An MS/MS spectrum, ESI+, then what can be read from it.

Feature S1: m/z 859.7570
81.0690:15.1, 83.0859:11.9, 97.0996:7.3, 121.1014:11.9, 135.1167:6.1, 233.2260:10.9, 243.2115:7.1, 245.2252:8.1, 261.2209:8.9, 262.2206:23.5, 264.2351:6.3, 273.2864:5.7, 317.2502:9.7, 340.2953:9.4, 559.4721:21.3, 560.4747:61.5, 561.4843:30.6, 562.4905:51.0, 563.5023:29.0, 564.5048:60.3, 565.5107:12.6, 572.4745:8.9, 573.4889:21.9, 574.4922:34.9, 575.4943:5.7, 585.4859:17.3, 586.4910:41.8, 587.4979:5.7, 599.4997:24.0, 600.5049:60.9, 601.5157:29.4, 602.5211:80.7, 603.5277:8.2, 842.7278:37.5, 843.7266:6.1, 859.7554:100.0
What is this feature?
The ion is C54H100NO6+. What was isolated is the M+1 isotope of that ion.

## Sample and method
Source: Homo sapiens
MS platform: 6545 Q-TOF LC/MS
Dose: 30 uL injection
Dataset: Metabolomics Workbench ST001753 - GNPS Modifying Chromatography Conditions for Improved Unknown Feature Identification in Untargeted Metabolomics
